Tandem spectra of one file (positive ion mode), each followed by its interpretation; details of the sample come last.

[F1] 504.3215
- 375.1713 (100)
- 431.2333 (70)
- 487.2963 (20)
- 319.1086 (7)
Precursor loses NH3 to 487.2963. Ion formula probably C29H47NO4P+. Retention 672 s.
Chance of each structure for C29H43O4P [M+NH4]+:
CC(C)(C)c1cc2c(c(C(C)(C)C)c1)OP(=O)(O)Oc1c(cc(C(C)(C)C)cc1C(C)(C)C)C2, p=0.47
other, p=0.53

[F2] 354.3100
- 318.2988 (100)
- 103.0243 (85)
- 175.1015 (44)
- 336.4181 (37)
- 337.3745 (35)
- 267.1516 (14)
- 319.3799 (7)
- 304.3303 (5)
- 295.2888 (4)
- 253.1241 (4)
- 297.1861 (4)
Likely siloxane background ion. A better scan would help confirm this. Retention 714 s.

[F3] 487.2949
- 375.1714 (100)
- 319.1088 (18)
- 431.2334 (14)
Precursor loses C4H8 to 431.2334. Tentatively CC(C)(C)c1cc2c(c(C(C)(C)C)c1)OP(=O)(O)Oc1c(cc(C(C)(C)C)cc1C(C)(C)C)C2 (C29H43O4P, [M+H]+). Likely class: Organic phosphoric acids and derivatives. Retention 673 s.
Chance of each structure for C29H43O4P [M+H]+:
CC(C)(C)c1cc2c(c(C(C)(C)C)c1)OP(=O)(O)Oc1c(cc(C(C)(C)C)cc1C(C)(C)C)C2, p=0.53
CC(C)(C)c1ccc2c(C(C)(C)C)c1Cc1c(C(C)(C)C)ccc(c1C(C)(C)C)OP(=O)(O)O2, p=0.04
COP1(=O)Oc2c(cc(C(C)(C)C)cc2C(C)(C)C)-c2cc(C(C)(C)C)cc(C(C)(C)C)c2O1, p=0.04
CC(C)(C)c1cc2c(c(C(C)(C)C)c1)Cc1c(cc(C(C)(C)C)cc1C(C)(C)C)OP(=O)(O)O2, p=0.04
other, p=0.35

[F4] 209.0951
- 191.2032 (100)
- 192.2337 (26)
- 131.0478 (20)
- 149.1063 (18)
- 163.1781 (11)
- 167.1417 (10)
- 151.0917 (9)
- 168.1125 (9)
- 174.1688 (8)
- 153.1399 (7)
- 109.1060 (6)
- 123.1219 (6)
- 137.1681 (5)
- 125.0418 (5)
Ion formula C15H13O+; adduct and structure open. A better scan would help confirm this. Some main peaks are unassigned, so the spectrum may be mixed. Retention 690 s.

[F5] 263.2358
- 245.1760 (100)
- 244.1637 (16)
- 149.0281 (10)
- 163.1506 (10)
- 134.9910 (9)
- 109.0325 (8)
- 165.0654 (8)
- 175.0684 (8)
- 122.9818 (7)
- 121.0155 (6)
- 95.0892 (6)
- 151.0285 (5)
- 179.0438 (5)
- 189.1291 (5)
Ion formula C18H31O+; adduct and structure open. A better scan would help confirm this. Some main peaks are unassigned, so the spectrum may be mixed. Retention 684 s.

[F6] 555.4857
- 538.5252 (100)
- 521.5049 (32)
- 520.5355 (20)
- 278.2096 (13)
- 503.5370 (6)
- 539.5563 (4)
Ion formula probably C36H63N2O2+. A better scan would help confirm this. Some main peaks are unassigned, so the spectrum may be mixed. Retention 689 s.

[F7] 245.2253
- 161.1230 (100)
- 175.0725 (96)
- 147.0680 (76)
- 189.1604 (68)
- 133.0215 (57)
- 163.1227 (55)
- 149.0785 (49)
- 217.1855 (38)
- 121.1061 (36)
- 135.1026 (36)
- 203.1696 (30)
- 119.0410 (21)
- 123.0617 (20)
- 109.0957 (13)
Ion formula C18H29+; adduct and structure open. A better scan would help confirm this. Some main peaks are unassigned, so the spectrum may be mixed. Retention 701 s.

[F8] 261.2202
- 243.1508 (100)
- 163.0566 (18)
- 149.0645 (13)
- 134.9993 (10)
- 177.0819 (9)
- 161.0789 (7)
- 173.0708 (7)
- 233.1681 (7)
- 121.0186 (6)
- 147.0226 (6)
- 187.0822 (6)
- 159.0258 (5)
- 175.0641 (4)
Ion formula probably C18H29O+. A better scan would help confirm this. Some main peaks are unassigned, so the spectrum may be mixed. Retention 648 s.

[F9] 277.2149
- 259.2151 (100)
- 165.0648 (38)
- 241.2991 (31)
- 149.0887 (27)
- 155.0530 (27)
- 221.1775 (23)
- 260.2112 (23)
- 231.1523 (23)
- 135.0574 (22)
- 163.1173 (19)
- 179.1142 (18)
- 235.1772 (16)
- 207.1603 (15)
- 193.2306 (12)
Ion formula C18H29O2+; adduct and structure open. A better scan would help confirm this. Some main peaks are unassigned, so the spectrum may be mixed. Retention 733 s.

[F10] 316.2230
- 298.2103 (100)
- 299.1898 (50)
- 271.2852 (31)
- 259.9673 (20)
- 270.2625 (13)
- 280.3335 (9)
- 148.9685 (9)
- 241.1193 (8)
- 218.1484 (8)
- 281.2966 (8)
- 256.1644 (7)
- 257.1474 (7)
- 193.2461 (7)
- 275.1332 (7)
Ion formula probably C18H31NNaO2+. This ion alone may not settle the call. Retention 706 s.

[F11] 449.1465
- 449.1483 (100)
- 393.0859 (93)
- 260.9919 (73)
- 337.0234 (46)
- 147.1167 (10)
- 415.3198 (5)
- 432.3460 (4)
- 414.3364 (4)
Precursor loses C4H8 to 393.0859. Fragments with one fitting formula: 147.1167 C11H15+. Formula candidates: C20H25N4O6S+ (score 0.38, explains 78%); C19H31O8P2+ (score 0.35, explains 82%); C24H27NaO5P+ (score 0.15, explains 82%). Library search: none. Retention 731 s.

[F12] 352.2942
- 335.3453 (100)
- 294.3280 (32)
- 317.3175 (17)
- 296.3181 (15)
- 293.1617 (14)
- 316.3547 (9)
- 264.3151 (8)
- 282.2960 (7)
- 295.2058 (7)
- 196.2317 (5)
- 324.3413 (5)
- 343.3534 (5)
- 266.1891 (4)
Ion formula probably C20H38N3O2+. A better scan would help confirm this. Some main peaks are unassigned, so the spectrum may be mixed. Retention 722 s.

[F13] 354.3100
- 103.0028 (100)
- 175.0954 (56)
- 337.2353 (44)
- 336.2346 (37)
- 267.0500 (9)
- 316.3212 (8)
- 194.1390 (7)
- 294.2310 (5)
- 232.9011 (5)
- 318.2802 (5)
Likely siloxane background ion. A better scan would help confirm this. Retention 647 s.

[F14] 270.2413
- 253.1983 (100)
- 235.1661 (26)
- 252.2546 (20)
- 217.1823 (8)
Ion formula C16H32NO2+; adduct and structure open. A better scan would help confirm this. Some main peaks are unassigned, so the spectrum may be mixed. Retention 699 s.

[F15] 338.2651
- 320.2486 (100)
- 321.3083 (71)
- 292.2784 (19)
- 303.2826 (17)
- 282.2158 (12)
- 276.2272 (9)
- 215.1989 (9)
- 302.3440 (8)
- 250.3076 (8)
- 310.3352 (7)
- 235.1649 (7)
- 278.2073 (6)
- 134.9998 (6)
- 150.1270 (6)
Ion formula C18H37NNaO3+; adduct and structure open. This ion alone may not settle the call. Retention 649 s.

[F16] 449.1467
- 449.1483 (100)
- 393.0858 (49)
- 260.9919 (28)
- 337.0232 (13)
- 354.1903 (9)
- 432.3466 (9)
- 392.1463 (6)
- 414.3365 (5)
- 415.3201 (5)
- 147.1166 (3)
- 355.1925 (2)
Precursor loses C4H8 to 393.0858. Fragments with one fitting formula: 147.1166 C11H15+. Formula: undetermined. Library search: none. Retention 662 s.

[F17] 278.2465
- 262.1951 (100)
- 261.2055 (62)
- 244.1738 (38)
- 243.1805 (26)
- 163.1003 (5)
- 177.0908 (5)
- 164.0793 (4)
Ion formula probably C18H32NO+. A better scan would help confirm this. Some main peaks are unassigned, so the spectrum may be mixed. Retention 672 s.

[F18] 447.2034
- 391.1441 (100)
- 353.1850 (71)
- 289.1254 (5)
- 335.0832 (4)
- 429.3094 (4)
Precursor loses C4H8 to 391.1441. Formula candidates: C22H31N4O4S+ (score 0.26, explains 63%). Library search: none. Retention 661 s.

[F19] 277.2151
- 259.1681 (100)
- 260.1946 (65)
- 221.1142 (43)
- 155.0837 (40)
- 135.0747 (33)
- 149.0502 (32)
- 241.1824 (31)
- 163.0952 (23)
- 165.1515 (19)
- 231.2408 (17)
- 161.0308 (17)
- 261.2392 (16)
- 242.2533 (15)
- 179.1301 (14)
Ion formula probably C18H29O2+. A better scan would help confirm this. Some main peaks are unassigned, so the spectrum may be mixed. Retention 665 s.

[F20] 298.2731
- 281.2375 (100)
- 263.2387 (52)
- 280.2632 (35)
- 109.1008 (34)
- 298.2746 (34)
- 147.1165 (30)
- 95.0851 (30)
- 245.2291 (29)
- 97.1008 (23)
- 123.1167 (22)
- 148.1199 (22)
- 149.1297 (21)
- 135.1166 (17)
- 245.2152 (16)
Precursor loses H2O to 280.2632. Ion formula C18H36NO2+; adduct and structure open. Retention 717 s.

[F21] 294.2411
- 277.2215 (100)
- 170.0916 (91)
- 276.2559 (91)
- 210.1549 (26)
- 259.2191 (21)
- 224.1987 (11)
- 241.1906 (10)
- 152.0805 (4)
Ion formula C18H32NO2+; adduct and structure open. A better scan would help confirm this. Some main peaks are unassigned, so the spectrum may be mixed. Retention 705 s.

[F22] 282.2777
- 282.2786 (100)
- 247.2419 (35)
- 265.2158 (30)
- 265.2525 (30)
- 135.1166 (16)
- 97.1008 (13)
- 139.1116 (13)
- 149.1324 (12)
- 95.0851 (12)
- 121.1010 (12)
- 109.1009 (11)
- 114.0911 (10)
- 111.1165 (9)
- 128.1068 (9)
Precursor loses NH3 to 265.2525, H2O + NH3 to 247.2419. Tentatively the lipid FA 18:1 amide (C18H35NO, [M+H]+). Retention 665 s.

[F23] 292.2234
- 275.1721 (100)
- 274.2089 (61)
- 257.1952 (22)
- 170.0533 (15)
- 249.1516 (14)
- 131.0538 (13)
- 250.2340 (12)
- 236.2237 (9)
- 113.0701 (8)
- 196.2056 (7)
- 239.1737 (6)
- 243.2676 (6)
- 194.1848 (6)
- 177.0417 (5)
Ion formula C16H31NNaO2+; adduct and structure open. This ion alone may not settle the call. Some main peaks are unassigned, so the spectrum may be mixed. Retention 694 s.

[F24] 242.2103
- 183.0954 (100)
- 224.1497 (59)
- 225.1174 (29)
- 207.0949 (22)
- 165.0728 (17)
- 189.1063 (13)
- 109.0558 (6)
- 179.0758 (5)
Ion formula probably C14H28NO2+. A better scan would help confirm this. Some main peaks are unassigned, so the spectrum may be mixed. Retention 724 s.

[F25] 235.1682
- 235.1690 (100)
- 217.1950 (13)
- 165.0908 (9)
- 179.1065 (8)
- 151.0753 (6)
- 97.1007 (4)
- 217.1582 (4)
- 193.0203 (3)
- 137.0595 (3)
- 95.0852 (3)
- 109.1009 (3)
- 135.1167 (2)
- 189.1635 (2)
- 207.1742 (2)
Precursor loses H2O to 217.1582, CO to 207.1742, CH2O2 to 189.1635, C4H8 to 179.1065. Likely formula C15H22O2 ([M+H]+, ion C15H23O2+). Retention 726 s.

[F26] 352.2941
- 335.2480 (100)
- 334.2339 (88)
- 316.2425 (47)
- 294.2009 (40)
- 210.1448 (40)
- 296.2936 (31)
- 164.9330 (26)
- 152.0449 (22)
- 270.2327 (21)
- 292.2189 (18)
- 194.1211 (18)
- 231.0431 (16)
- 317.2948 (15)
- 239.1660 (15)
Ion formula probably C20H38N3O2+. A better scan would help confirm this. Some main peaks are unassigned, so the spectrum may be mixed. Retention 659 s.

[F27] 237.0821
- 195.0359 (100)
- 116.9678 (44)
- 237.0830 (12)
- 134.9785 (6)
Likely calcium adduct ion: CaC8H21O3S+. Retention 695 s.

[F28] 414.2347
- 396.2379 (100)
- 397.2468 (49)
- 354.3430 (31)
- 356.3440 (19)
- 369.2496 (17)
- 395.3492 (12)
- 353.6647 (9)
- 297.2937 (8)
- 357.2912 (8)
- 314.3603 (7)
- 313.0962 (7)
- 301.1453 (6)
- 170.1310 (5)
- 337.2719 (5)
Ion formula C21H33N3NaO4+; adduct and structure open. This ion alone may not settle the call. Retention 644 s.

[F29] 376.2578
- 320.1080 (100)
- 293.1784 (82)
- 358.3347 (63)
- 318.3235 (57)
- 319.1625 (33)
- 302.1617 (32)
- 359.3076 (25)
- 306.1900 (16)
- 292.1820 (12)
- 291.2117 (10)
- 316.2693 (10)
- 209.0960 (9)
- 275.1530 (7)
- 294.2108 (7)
Ion formula C21H34N3O3+; adduct and structure open. A better scan would help confirm this. Retention 650 s.

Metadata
Organism: Homo sapiens
Acquired on: LTQ Orbitrap Velos
Study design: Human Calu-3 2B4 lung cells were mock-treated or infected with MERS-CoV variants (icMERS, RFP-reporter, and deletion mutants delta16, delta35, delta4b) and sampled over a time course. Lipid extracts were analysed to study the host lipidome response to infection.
Sample metadata: method: lipidomics, positive mode; treatment: MERS-CoV delta35 mutant infection; material: Calu-3 2B4 cells; time: 7 hours
Data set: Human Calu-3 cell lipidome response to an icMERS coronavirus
